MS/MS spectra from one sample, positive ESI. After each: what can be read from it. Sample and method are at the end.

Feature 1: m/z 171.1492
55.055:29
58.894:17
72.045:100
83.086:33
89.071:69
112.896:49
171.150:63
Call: Tentatively 3-Cyclohexyl-1,1-dimethylurea, CN(C)C(=O)NC1CCCCC1 (C9H18N2O, [M+H]+). (p = 0.60). Eluted at 4.1 min. Energy setting: 35.
Structure candidates for C9H18N2O [M+H]+, most likely first: 3-Cyclohexyl-1,1-dimethylurea, CN(C)C(=O)NC1CCCCC1: 0.60 | N,N,4,4,6-pentamethyl-5,6-dihydro-1,3-oxazin-2-amine, CC1CC(C)(C)N=C(N(C)C)O1: 0.05 | something else: 0.35

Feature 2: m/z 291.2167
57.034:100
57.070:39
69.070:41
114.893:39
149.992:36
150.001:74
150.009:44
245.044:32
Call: A weak lead: MG 12:0;O, C15H30O5, [M+H]+. Eluted at 4.0 min. Energy setting: 35.

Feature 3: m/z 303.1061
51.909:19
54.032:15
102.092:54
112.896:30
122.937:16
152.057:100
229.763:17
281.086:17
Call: Best ion formula, uncertain: C10H11N10O2+. Another ion of the same compound would help confirm this. Some main peaks are unassigned, so the spectrum may be mixed. Eluted at 4.1 min. Energy setting: 35.

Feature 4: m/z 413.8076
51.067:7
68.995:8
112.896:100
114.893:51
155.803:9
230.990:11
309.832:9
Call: Likely inorganic or metal-containing ion. (p = 0.65). Eluted at 4.0 min. Energy setting: 35.

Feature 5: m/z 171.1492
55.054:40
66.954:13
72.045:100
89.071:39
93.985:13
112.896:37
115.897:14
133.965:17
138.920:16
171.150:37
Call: Tentatively 3-Cyclohexyl-1,1-dimethylurea, CN(C)C(=O)NC1CCCCC1 (C9H18N2O, [M+H]+). A better scan would help confirm this. (p = 0.56). Eluted at 4.2 min. Energy setting: 35.
Structure candidates for C9H18N2O [M+H]+, most likely first: 3-Cyclohexyl-1,1-dimethylurea, CN(C)C(=O)NC1CCCCC1: 0.56 | N,N,4,4,6-pentamethyl-5,6-dihydro-1,3-oxazin-2-amine, CC1CC(C)(C)N=C(N(C)C)O1: 0.04 | something else: 0.40

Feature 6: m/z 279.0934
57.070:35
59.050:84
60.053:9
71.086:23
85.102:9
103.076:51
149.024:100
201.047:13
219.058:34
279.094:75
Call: Best ion formula, uncertain: C18H16OP+. The spectrum may be mixed. Eluted at 4.1 min. Energy setting: 35.

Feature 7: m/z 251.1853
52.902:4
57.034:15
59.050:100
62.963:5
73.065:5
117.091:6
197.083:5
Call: Tentatively Tetrapropylene glycol, CC(O)COC(C)COC(C)COC(C)CO or a related isomer (C12H26O5, [M+H]+). Class: Organooxygen compounds. (p = 0.51). Eluted at 4.2 min. Energy setting: 35.
Structure candidates for C12H26O5 [M+H]+, most likely first: Tetrapropylene glycol, CC(O)COC(C)COC(C)COC(C)CO: 0.38 | CC(O)COCC(C)OC(C)COCC(C)O: 0.07 | 1-[2-[2-(2-hydroxypropoxy)propoxy]propoxy]propan-2-ol, CC(O)COCC(C)OCC(C)OCC(C)O: 0.06 | 3-[3-[3-(3-hydroxypropoxy)propoxy]propoxy]propan-1-ol, OCCCOCCCOCCCOCCCO: 0.04 | something else: 0.45

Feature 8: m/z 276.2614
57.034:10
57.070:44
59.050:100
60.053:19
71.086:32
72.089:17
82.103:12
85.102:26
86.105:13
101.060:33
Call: Ion C16H35O3+, likely [M+H]+ of C16H34O3; structure open. What was isolated is the M+1 isotope of that ion. (p = 0.91). Eluted at 4.1 min. Energy setting: 35.

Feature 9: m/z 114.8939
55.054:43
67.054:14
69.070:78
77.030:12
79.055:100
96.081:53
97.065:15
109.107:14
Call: No formula scored well. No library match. Eluted at 4.1 min. Energy setting: 35.

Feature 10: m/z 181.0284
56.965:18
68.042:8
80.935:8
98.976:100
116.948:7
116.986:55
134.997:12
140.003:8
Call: Likely inorganic or metal-containing ion. (p = 0.80). Eluted at 4.1 min. Energy setting: 35.

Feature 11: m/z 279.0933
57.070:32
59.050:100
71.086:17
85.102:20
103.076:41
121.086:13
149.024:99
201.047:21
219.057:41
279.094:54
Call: Neutral losses: C6H6 to 201.047. Best ion formula, uncertain: C18H16OP+. Eluted at 4.1 min. Energy setting: 35.

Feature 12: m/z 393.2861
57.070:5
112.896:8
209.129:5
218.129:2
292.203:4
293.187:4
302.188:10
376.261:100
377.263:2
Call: Neutral losses: NH3 to 376.261. Tentatively CC(C)(C)C(=O)Nc1cc(NC(=O)C(C)(C)C)cc(NC(=O)C(C)(C)C)c1 or a related isomer (C21H33N3O3, [M+NH4]+). Class: Benzene and substituted derivatives. (p = 0.51). Eluted at 4.1 min. Energy setting: 35.
Structure candidates for C21H33N3O3 [M+NH4]+, most likely first: CC(C)(C)C(=O)Nc1cc(NC(=O)C(C)(C)C)cc(NC(=O)C(C)(C)C)c1: 0.36 | something else: 0.64

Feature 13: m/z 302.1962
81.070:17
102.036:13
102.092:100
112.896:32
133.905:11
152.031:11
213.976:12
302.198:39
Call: Best ion formula, uncertain: C15H28NO5+. (p = 0.66). Eluted at 4.2 min. Energy setting: 35.

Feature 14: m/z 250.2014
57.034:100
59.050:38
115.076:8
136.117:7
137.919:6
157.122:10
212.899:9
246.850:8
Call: Best ion formula, uncertain: C12H28NO4+. (p = 0.67). Eluted at 4.2 min. Energy setting: 35.
Structure candidates for C12H24O4 [M+NH4]+, most likely first: C=CCOCC(C)OCC(C)OCC(C)O: 0.31 | 2-[2-(2-prop-2-enoxypropoxy)propoxy]propan-1-ol, C=CCOC(C)COC(C)COC(C)CO: 0.05 | something else: 0.64

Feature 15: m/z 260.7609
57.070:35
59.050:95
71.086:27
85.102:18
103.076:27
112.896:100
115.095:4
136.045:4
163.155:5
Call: No formula scored well. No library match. The spectrum may be mixed. Eluted at 4.2 min. Energy setting: 35.

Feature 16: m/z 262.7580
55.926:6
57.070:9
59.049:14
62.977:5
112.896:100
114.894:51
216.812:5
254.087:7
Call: No formula scored well. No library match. Eluted at 4.1 min. Energy setting: 35.

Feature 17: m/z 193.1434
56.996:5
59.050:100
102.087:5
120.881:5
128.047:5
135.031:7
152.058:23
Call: Ion C9H21O4+, likely [M+H]+ of C9H20O4; structure open. Class: Organooxygen compounds. (p = 0.81). Eluted at 4.1 min. Energy setting: 35.
Structure candidates for C9H20O4 [M+H]+, most likely first: 2-[2-(2-hydroxypropoxy)propoxy]propan-1-ol, CC(O)COC(C)COC(C)CO: 0.09 | 1-[2-(2-hydroxypropoxy)propoxy]propan-2-ol, CC(O)COCC(C)OCC(C)O: 0.04 | something else: 0.87

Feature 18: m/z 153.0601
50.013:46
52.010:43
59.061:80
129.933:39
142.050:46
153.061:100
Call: Best ion formula, uncertain: C5H6N5O+. What was isolated is the M+1 isotope of that ion. Eluted at 4.1 min. Energy setting: 35.

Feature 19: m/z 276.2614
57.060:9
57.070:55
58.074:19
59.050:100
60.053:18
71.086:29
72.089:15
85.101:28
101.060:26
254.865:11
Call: Ion C16H35O3+, likely [M+H]+ of C16H34O3; structure open. What was isolated is the M+1 isotope of that ion. (p = 0.91). Eluted at 4.2 min. Energy setting: 35.

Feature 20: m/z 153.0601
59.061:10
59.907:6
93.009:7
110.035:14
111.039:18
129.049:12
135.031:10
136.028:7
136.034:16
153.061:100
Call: Neutral losses: NH3 to 136.034. Ion formula C5H6N5O+; adduct and structure open. What was isolated is the M+1 isotope of that ion. Eluted at 4.0 min. Energy setting: 35.

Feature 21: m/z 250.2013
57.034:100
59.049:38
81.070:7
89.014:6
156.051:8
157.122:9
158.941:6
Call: Best ion formula, uncertain: C12H28NO4+. (p = 0.67). Eluted at 4.0 min. Energy setting: 35.
Structure candidates for C12H24O4 [M+NH4]+, most likely first: C=CCOCC(C)OCC(C)OCC(C)O: 0.31 | 2-[2-(2-prop-2-enoxypropoxy)propoxy]propan-1-ol, C=CCOC(C)COC(C)COC(C)CO: 0.05 | something else: 0.64

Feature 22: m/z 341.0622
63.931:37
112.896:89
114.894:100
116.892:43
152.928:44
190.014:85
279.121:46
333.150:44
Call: Likely inorganic or metal-containing ion. (p = 0.65). Eluted at 4.1 min. Energy setting: 35.

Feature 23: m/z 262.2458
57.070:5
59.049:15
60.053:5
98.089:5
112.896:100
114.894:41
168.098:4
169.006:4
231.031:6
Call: Ion formula C15H33O3+; adduct and structure open. What was isolated is the M+1 isotope of that ion. The spectrum may be mixed. Eluted at 4.2 min. Energy setting: 35.

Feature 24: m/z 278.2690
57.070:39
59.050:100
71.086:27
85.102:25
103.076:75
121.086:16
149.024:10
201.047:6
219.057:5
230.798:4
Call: Tentatively 1-[2-(2-methoxyethoxy)ethoxy]decane, CCCCCCCCCCOCCOCCOC or a related isomer (C15H32O3, [M+NH4]+). Class: Organooxygen compounds. (p = 0.52). Eluted at 4.1 min. Energy setting: 35.
Structure candidates for C15H32O3 [M+NH4]+, most likely first: 1-[2-(2-methoxyethoxy)ethoxy]decane, CCCCCCCCCCOCCOCCOC: 0.52 | 2-(1-decoxypropan-2-yloxy)ethanol, CCCCCCCCCCOCC(C)OCCO: 0.04 | something else: 0.44

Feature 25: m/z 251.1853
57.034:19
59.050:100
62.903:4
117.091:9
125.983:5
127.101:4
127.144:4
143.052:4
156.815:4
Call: Tentatively Tetrapropylene glycol, CC(O)COC(C)COC(C)COC(C)CO or a related isomer (C12H26O5, [M+H]+). Class: Organooxygen compounds. (p = 0.51). Eluted at 4.1 min. Energy setting: 35.
Structure candidates for C12H26O5 [M+H]+, most likely first: Tetrapropylene glycol, CC(O)COC(C)COC(C)COC(C)CO: 0.38 | CC(O)COCC(C)OC(C)COCC(C)O: 0.07 | 1-[2-[2-(2-hydroxypropoxy)propoxy]propoxy]propan-2-ol, CC(O)COCC(C)OCC(C)OCC(C)O: 0.06 | 3-[3-[3-(3-hydroxypropoxy)propoxy]propoxy]propan-1-ol, OCCCOCCCOCCCOCCCO: 0.04 | something else: 0.45

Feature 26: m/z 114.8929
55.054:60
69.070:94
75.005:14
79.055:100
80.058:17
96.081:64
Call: No formula scored well. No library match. Eluted at 4.2 min. Energy setting: 35.

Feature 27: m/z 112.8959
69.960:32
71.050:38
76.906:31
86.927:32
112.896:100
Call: Likely inorganic or metal-containing ion. (p = 0.65). Eluted at 4.1 min. Energy setting: 35.

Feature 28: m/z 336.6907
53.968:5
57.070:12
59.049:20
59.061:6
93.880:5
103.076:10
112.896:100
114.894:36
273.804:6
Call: Likely inorganic or metal-containing ion. (p = 0.80). Eluted at 4.0 min. Energy setting: 35.

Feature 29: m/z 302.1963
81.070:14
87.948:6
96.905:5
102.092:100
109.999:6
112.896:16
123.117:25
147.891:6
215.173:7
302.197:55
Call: Best ion formula, uncertain: C15H28NO5+. A better scan would help confirm this. (p = 0.70). Eluted at 4.1 min. Energy setting: 35.
Structure candidates for C15H27NO5 [M+H]+, most likely first: CC1(C)CC(OC(=O)CCC(=O)O)CC(C)(C)N1CCO: 0.14 | something else: 0.86

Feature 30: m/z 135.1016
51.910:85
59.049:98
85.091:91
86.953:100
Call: Ion C6H15O3+, likely [M+H]+ of C6H14O3; structure open. Some main peaks are unassigned, so the spectrum may be mixed. Eluted at 4.0 min. Energy setting: 35.

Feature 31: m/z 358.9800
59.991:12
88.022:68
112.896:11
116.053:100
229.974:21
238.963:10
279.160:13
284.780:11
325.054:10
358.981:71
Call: Reads as aluminium adduct ion (AlC15H8O7S+). (p = 0.62). Eluted at 4.1 min. Energy setting: 35.

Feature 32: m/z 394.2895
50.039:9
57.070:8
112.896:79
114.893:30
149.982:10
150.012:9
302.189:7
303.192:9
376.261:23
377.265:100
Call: Neutral losses: NH3 to 377.265. Best ion formula, uncertain: C21H37N4O3+. What was isolated is the M+1 isotope of that ion. Eluted at 4.1 min. Energy setting: 35.

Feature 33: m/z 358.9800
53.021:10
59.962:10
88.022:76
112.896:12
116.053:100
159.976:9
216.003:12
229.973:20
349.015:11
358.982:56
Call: Reads as aluminium adduct ion (AlC15H8O7S+). (p = 0.62). Eluted at 4.0 min. Energy setting: 35.

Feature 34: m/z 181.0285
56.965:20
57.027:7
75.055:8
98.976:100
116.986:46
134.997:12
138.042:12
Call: Likely inorganic or metal-containing ion. (p = 0.80). Eluted at 4.0 min. Energy setting: 35.

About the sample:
Source: Vibrio cholerae
Mass spectrometer: Thermo Fusion Orbitrap
Study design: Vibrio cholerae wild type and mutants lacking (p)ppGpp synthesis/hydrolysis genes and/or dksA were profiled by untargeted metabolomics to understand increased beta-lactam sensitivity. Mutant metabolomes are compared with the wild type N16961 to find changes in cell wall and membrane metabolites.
Material: bacterial cells
Strain: N16961 background
Method: hilic pos
Run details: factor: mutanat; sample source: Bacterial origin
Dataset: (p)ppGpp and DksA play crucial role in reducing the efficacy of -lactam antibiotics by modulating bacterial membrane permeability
